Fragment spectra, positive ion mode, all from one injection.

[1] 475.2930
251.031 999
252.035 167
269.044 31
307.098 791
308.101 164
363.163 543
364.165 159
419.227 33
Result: Ion formula probably C26H35N8O+. Another ion of the same compound would help confirm this. Some main peaks are unassigned, so the spectrum may be mixed. Retention 340 s.

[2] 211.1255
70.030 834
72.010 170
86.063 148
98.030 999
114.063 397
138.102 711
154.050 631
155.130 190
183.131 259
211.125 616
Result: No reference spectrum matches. No formula scored well. Losses from the precursor: CO to 183.131. Retention 304 s.

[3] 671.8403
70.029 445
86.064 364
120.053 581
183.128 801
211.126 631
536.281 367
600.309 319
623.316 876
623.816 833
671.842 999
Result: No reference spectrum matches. No formula scored well. Small ions: 70.029 C3H4NO+. Retention 221 s.

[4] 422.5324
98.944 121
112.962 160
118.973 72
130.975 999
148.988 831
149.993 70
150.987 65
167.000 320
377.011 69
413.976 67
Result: Likely inorganic or metal-containing ion. (p = 0.80). Retention 271 s.

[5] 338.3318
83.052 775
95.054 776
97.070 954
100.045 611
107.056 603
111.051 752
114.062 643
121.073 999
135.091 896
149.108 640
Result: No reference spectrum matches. No formula scored well. Retention 407 s.

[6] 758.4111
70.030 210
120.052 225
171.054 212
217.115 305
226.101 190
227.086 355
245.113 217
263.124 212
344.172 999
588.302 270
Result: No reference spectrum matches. No formula scored well. Retention 190 s.

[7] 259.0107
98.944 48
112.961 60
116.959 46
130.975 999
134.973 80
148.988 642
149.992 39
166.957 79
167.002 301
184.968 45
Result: Likely inorganic or metal-containing ion. This scan alone may not settle the call. (p = 0.78). Retention 264 s.

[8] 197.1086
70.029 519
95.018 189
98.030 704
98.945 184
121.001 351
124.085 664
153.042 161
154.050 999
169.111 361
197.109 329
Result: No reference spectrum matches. No formula scored well. Retention 274 s.

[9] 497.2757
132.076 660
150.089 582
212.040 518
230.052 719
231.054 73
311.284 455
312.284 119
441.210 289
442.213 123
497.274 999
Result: Ion formula probably C27H37N4O5+. This scan alone may not settle the call. Retention 342 s.

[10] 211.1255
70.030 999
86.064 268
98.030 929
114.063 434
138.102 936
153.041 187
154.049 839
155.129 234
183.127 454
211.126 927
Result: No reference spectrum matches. No formula scored well. Retention 267 s.

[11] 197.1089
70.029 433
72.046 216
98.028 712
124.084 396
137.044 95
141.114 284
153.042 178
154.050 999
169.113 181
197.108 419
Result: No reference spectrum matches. No formula scored well. Losses from the precursor: CO to 169.113. Retention 303 s.

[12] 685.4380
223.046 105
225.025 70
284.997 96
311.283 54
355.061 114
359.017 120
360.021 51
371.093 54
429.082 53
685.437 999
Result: Composition C42H63NaO4P+; not identified further. Another ion of the same compound would help confirm this. Retention 416 s.

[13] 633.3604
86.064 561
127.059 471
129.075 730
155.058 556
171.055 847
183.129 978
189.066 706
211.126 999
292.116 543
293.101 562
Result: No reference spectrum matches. No formula scored well. Retention 174 s.

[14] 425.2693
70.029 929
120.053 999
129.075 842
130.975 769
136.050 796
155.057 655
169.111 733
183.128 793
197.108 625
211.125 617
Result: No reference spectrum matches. No formula scored well. Small ions: 136.050 C6H6N3O+, 70.029 C3H4NO+. Retention 172 s.

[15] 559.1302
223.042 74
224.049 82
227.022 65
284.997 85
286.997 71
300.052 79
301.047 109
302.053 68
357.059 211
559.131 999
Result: Ion formula probably C26H25ClN6NaO3S+. This scan alone may not settle the call. (p = 0.69). Retention 371 s.
Assigned peaks: 302.053 C15H9N3NaO3+; 357.059 C22H13O3S+; 559.131 precursor
Structure candidates for C26H25ClN6O3S [M+Na]+, most likely first: N#CCCN(C1CCCC1)S(=O)(=O)c1ccc(Nc2ncc3c(n2)-c2ccc(Cl)cc2NC(=O)C3)cc1 0.08; [C-]#[N+]CCN(C1CCCC1)S(=O)(=O)c1ccc(Nc2ncc3c(n2)-c2ccc(Cl)cc2NC(=O)C3)cc1 0.03; something else 0.89

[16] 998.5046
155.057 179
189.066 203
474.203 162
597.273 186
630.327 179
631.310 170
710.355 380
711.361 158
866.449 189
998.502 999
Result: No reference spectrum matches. No formula scored well. Retention 170 s.

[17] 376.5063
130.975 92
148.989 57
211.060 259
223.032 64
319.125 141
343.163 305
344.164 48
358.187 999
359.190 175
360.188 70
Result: Likely inorganic or metal-containing ion. This scan alone may not settle the call. (p = 0.63). Retention 274 s.

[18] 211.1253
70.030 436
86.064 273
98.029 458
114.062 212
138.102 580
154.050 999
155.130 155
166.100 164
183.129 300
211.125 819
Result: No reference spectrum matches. No formula scored well. Retention 208 s.

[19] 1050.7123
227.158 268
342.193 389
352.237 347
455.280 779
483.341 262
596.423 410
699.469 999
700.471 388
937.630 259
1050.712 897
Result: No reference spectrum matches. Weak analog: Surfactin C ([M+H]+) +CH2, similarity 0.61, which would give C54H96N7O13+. No formula scored well. Retention 389 s.

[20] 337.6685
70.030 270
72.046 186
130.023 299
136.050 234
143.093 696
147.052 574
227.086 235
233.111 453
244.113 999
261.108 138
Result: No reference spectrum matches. No formula scored well. Small ions: 136.050 C6H6N3O+. Retention 152 s.

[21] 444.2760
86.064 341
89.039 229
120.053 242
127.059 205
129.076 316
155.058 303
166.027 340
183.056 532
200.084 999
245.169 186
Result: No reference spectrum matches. No formula scored well. Small ions: 89.039 C7H5+. Retention 164 s.

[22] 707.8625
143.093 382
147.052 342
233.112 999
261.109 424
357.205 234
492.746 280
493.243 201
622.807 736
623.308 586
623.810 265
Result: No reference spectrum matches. No formula scored well. Small ions: 143.093 C5H11N4O+. Retention 169 s.

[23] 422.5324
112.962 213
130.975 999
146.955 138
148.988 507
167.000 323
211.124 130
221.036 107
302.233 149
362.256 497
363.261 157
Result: Likely inorganic or metal-containing ion. This scan alone may not settle the call. (p = 0.78). Retention 315 s.

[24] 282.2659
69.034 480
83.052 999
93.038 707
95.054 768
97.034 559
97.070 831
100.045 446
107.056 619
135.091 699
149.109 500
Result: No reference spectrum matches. No formula scored well. Retention 361 s.

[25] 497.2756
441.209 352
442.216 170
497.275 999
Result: Ion formula probably C27H37N4O5+. This scan alone may not settle the call. Retention 353 s.

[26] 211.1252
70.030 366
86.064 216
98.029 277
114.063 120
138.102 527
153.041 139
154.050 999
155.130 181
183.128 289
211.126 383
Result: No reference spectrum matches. No formula scored well. Retention 157 s.

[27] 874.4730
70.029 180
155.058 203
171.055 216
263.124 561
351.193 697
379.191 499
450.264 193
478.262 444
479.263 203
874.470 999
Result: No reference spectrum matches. No formula scored well. Small ions: 70.029 C3H4NO+. Retention 197 s.

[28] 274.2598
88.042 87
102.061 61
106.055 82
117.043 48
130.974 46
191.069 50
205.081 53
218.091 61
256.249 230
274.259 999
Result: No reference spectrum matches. No formula scored well. Losses from the precursor: H2O to 256.249. Retention 254 s.

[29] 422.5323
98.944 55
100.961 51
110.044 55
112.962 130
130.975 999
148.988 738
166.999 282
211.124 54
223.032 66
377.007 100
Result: Likely inorganic or metal-containing ion. (p = 0.80). Retention 237 s.

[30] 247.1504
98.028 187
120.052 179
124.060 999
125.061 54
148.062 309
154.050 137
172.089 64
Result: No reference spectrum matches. No formula scored well. Retention 351 s.

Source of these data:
Organism: Staphylococcus sp.
Instrument: impact HD
Medium: TSB
Setting: human skin isolate
Material: culture extract of skin isolate
Extract: SPE HLB, 100% MeOH elution
Project: Human Skin Microbiome Isolates
